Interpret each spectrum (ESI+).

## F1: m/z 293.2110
55.0548 23 C4H7+
57.0704 15 C4H9+
67.0546 63 C5H7+
69.0703 17 C5H9+
79.0545 18 C6H7+
81.0701 36 C6H9+
83.0857 33 C6H11+
93.0700 24 C7H9+
95.0856 26 C7H11+
97.1013 67 C7H13+
107.0856 32 C8H11+
109.1013 100 C8H13+
121.1013 14 C9H13+
125.0962 77 C8H13O+
133.1013 15 C10H13+
165.1275 18 C11H17O+
189.1122 62
277.2165 73
Result: Ion formula C18H29O3+; adduct and structure open. This scan alone may not settle the call. Confidence 0.91. Observed at 339 s.

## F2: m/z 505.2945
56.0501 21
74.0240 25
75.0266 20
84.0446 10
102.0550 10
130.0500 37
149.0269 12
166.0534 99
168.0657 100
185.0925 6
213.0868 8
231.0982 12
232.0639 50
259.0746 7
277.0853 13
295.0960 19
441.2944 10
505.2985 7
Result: Low-mass fragments fit 168.0657 C8H10NO3+, 130.0500 C5H8NO3+, 102.0550 C4H8NO2+, 84.0446 C4H6NO+, 74.0240 C2H4NO2+, 56.0501 C3H6N+. Tentative formulas, best first: C24H45N2O7S+ (score 0.47, explains 96%). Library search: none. Observed at 339 s.

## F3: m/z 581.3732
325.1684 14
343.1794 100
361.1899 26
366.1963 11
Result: Tentative formulas, best first: C30H53N4O5S+ (score 0.22, explains 81%). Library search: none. Observed at 345 s.

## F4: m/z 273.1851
72.0811 20
81.0701 11 C6H9+
91.0542 9 C7H7+
95.0856 10 C7H11+
117.0699 21 C9H9+
118.0864 13
119.0845 9
129.0701 10 C10H9+
131.0857 14 C10H11+
143.0856 13 C11H11+
145.1012 16 C11H13+
157.1013 12 C12H13+
159.1167 10 C12H15+
171.1171 14 C13H15+
213.1638 40 C16H21+
227.1795 10 C17H23+
255.1748 13 C18H23O+
273.1854 100 precursor
Result: A weak lead: FA 18:5;O, C18H26O3, [M+H-H2O]+. Confidence 0.50. Observed at 347 s.

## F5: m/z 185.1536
55.0548 27 C4H7+
57.0705 27 C4H9+
69.0702 100 C5H9+
81.0702 22 C6H9+
83.0858 76 C6H11+
87.0442 31 C4H7O2+
93.0700 30 C7H9+
95.0857 21 C7H11+
97.0650 16 C6H9O+
97.1014 22 C7H13+
107.0856 29 C8H11+
109.1014 17 C8H13+
111.0806 19 C7H11O+
121.1011 21 C9H13+
125.1325 23 C9H17+
143.0856 20
149.1326 52 C11H17+
167.1432 34 C11H19O+
Result: Likely delta-Undecalactone, CCCCCCC1CCCC(=O)O1 or a close isomer (C11H20O2, [M+H]+). Confidence 0.78. Observed at 349 s.
Chance of each structure: 0.17 delta-Undecalactone, CCCCCCC1CCCC(=O)O1 as [M+H]+; 0.06 11-hydroxyundecanoic acid, O=C(O)CCCCCCCCCCO as [M+H-H2O]+; 0.04 CCCCCCC1(C)CCC(=O)O1 as [M+H]+; 0.73 not listed

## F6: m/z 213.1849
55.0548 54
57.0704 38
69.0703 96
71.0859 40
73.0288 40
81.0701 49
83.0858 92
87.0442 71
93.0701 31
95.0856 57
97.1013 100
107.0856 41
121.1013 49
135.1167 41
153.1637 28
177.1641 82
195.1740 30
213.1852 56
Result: Losses from the precursor: H2O to 195.1740, 2 H2O to 177.1641, C2H4O2 to 153.1637. Low-mass fragments fit 153.1637 C11H21+, 97.1013 C7H13+, 95.0856 C7H11+, 87.0442 C4H7O2+, 83.0858 C6H11+, 81.0701 C6H9+, 73.0288 C3H5O2+, 71.0859 C5H11+, 69.0703 C5H9+, 57.0704 C4H9+, 55.0548 C4H7+. No confident formula. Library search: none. Observed at 351 s.

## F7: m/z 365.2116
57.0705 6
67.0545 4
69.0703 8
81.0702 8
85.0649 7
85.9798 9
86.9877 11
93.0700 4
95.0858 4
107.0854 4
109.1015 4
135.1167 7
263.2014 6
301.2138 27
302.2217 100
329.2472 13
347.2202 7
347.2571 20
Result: Low-mass fragments fit 135.1167 C10H15+, 85.0649 C5H9O+, 81.0702 C6H9+, 69.0703 C5H9+, 57.0705 C4H9+. No confident formula. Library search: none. Observed at 356 s.

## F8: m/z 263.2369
57.0704 21 C4H9+
67.0546 33 C5H7+
69.0702 16 C5H9+
81.0701 58 C6H9+
93.0700 22 C7H9+
95.0856 60 C7H11+
107.0856 20 C8H11+
109.1012 43 C8H13+
119.0856 23 C9H11+
121.1012 26 C9H13+
123.1169 21 C9H15+
133.1012 28 C10H13+
135.1168 21 C10H15+
147.1168 25 C11H15+
149.1325 17 C11H17+
161.1325 21 C12H17+
245.2265 64 C18H29+
263.2370 100 precursor
Result: Ion formula C18H31O+; adduct and structure open. Likely class: Fatty Acyls. Confidence 1.00. Observed at 357 s.

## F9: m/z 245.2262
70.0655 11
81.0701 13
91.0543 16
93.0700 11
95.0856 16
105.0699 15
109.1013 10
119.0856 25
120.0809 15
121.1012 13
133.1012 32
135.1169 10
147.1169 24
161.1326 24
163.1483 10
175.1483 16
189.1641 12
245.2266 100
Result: Losses from the precursor: C4H8 to 189.1641. Low-mass fragments fit 163.1483 C12H19+, 161.1326 C12H17+, 147.1169 C11H15+, 135.1169 C10H15+, 133.1012 C10H13+, 121.1012 C9H13+, 119.0856 C9H11+, 109.1013 C8H13+, 105.0699 C8H9+, 95.0856 C7H11+, 93.0700 C7H9+, 91.0543 C7H7+, 81.0701 C6H9+. No confident formula. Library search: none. Observed at 358 s.

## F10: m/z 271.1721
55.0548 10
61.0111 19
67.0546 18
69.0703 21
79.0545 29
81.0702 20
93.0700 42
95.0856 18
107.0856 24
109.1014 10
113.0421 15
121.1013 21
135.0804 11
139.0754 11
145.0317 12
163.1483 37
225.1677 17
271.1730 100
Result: Losses from the precursor: CH2O2 to 225.1677. Tentative formulas, best first: C15H27O2S+ (score 0.82, explains 100%). If C15H27O2S+: fragment formulas: 225.1677 C14H25S+, 163.1483 C12H19+, 145.0317 C6H9O2S+, 139.0754 C8H11O2+, 135.0804 C9H11O+, 121.1013 C9H13+, 113.0421 C6H9S+, 109.1014 C8H13+, 107.0856 C8H11+, 95.0856 C7H11+, 93.0700 C7H9+, 81.0702 C6H9+, 79.0545 C6H7+, 69.0703 C5H9+, 67.0546 C5H7+, 61.0111 C2H5S+, 55.0548 C4H7+. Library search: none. Observed at 359 s.

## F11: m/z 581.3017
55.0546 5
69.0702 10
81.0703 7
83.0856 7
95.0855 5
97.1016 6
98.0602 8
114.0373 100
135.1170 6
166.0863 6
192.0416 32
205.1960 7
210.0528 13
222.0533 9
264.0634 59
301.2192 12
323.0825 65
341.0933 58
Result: Low-mass fragments fit 135.1170 C10H15+, 98.0602 C5H8NO+, 97.1016 C7H13+, 95.0855 C7H11+, 83.0856 C6H11+, 81.0703 C6H9+, 69.0702 C5H9+, 55.0546 C4H7+. No confident formula. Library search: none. Observed at 361 s.

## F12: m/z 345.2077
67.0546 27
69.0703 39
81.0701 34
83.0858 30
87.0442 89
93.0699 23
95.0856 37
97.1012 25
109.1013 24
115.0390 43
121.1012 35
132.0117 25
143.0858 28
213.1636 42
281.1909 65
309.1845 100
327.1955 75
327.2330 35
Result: Losses from the precursor: CH2O2 + H2O to 281.1909. Low-mass fragments fit 143.0858 C11H11+, 121.1012 C9H13+, 115.0390 C5H7O3+, 109.1013 C8H13+, 97.1012 C7H13+, 95.0856 C7H11+, 93.0699 C7H9+, 87.0442 C4H7O2+, 83.0858 C6H11+, 81.0701 C6H9+, 69.0703 C5H9+, 67.0546 C5H7+. No confident formula. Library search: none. Observed at 365 s.

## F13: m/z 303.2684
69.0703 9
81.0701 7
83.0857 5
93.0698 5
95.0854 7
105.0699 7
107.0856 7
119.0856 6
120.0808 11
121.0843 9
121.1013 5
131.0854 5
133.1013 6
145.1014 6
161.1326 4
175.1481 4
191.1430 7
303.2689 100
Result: Low-mass fragments fit 161.1326 C12H17+, 145.1014 C11H13+, 133.1013 C10H13+, 131.0854 C10H11+, 121.1013 C9H13+, 119.0856 C9H11+, 107.0856 C8H11+, 105.0699 C8H9+, 95.0854 C7H11+, 93.0698 C7H9+, 83.0857 C6H11+, 81.0701 C6H9+, 69.0703 C5H9+. No confident formula. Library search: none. Observed at 366 s.

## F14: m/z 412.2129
69.0704 3 C5H9+
72.0812 12 C4H10N+
81.0702 4 C6H9+
84.0446 17 C4H6NO+
95.0859 3 C7H11+
102.0551 16 C4H8NO2+
118.0864 3 C5H12NO2+
121.1009 4 C9H13+
122.0272 3 C3H8NO2S+
130.0500 44 C5H8NO3+
148.0606 48 C5H10NO4+
152.0319 8 C5H7NNaO3+
186.0199 4 C5H9NNaO3S+
265.2531 2 C18H33O+
281.1540 2 C14H26NaO2S+
348.2888 5
370.2026 4 C17H33NNaO4S+
412.2131 100 precursor
Result: Tentative composition C19H35NNaO5S+. Another ion of the same compound would help confirm this. Confidence 0.87. Observed at 367 s.

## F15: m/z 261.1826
67.0547 6 C5H7+
81.0701 13 C6H9+
93.0701 6 C7H9+
95.0857 10 C7H11+
105.0700 6 C8H9+
107.0856 9 C8H11+
121.1014 12 C9H13+
131.0854 11 C10H11+
133.1013 8 C10H13+
135.0806 7 C9H11O+
135.1170 13 C10H15+
145.1016 6
147.1173 10 C11H15+
149.1328 6 C11H17+
159.1170 9 C12H15+
173.1328 8 C13H17+
243.2108 26
261.1840 100 precursor
Result: C15H26NaO2+; most likely C15H26O2 as [M+Na]+. No structure assigned. Another ion of the same compound would help confirm this. Confidence 0.75. Observed at 367 s.

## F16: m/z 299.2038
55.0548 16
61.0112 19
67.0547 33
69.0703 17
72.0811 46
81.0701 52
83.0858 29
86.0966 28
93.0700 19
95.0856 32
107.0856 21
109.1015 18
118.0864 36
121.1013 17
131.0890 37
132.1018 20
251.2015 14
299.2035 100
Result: Losses from the precursor: CH4S to 251.2015. Low-mass fragments fit 132.1018 C6H14NO2+, 121.1013 C9H13+, 118.0864 C5H12NO2+, 109.1015 C8H13+, 107.0856 C8H11+, 95.0856 C7H11+, 93.0700 C7H9+, 86.0966 C5H12N+, 83.0858 C6H11+, 81.0701 C6H9+, 72.0811 C4H10N+, 69.0703 C5H9+, 67.0547 C5H7+, 55.0548 C4H7+. No confident formula. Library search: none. Observed at 368 s.

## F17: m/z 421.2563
95.0858 4 C7H11+
141.0159 100 C4H6NaO4+
146.9821 10
160.0897 4
193.1805 5
199.1489 5 C15H19+
257.1074 5
289.2728 5
303.2308 10
321.1464 7
380.2145 5
403.3242 5
421.2556 74 precursor
Result: [M+Na]+ of C22H38O6; a weak lead is 12-(3-carboxypropanoyloxy)octadec-9-enoic acid, CCCCCCC(CC=CCCCCCCCC(=O)O)OC(=O)CCC(=O)O or something close to it. Likely class: Fatty Acyls. Confidence 0.51. Observed at 396 s.
Chance of each structure for C22H38O6 [M+Na]+: 0.42 12-(3-carboxypropanoyloxy)octadec-9-enoic acid, CCCCCCC(CC=CCCCCCCCC(=O)O)OC(=O)CCC(=O)O; 0.58 not listed

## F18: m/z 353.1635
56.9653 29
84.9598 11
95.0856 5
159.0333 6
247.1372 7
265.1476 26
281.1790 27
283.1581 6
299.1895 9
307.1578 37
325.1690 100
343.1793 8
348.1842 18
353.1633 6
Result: Losses from the precursor: CO to 325.1690, CH2O2 to 307.1578. Tentative formulas, best first: C15H29O7S+ (score 0.11, explains 58%). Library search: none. Observed at 401 s.

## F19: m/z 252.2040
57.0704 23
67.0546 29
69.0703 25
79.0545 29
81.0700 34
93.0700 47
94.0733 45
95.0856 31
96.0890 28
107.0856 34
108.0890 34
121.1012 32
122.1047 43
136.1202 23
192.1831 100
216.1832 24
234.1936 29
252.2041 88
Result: Losses from the precursor: H2O to 234.1936, 2 H2O to 216.1832, C2H4O2 to 192.1831. Low-mass fragments fit 69.0703 C5H9+, 57.0704 C4H9+. No confident formula. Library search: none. Observed at 406 s.

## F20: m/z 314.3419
57.0704 5 C4H9+
71.0858 4 C5H11+
72.0812 7 C4H10N+
85.1012 2 C6H13+
86.0966 41 C5H12N+
90.0914 7 C4H12NO+
132.1020 26
314.3420 100 precursor
Result: Tentative composition C20H44NO+. Confidence 0.86. Observed at 412 s.

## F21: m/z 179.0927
68.0498 4 C4H6N+
95.0604 24 C5H7N2+
120.0558 4 C6H6N3+
128.9510 5
137.0823 100 C6H9N4+
146.9615 8
155.9748 9
179.0931 18 precursor
Result: C8H11N4O+; most likely C8H10N4O as [M+H]+. No structure assigned. Confidence 0.89. Observed at 550 s.

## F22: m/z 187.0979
66.0342 15 C4H4N+
107.0605 59 C6H7N2+
120.0806 4 C8H10N+
121.0761 6 C7H9N2+
147.0667 9 C7H7N4+
148.0870 100 C8H10N3+
149.0951 6
162.1030 5
Result: Tentative composition C10H11N4+. Confidence 0.67. Observed at 574 s.

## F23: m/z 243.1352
120.0558 9 C6H6N3+
134.0713 5 C7H8N3+
161.0823 97 C8H9N4+
179.0928 54
202.1088 97 C10H12N5+
220.1196 100
220.1411 5
243.1362 40 precursor
Result: Ion formula C12H15N6+; adduct and structure open. Another ion of the same compound would help confirm this. Confidence 0.98. Observed at 701 s.

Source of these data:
Source given for the study: Bacteria
Mass spectrometer: Q Exactive
Strain: JB182
Treatment: iron added
Data set: Cheese culture extracts 20190516
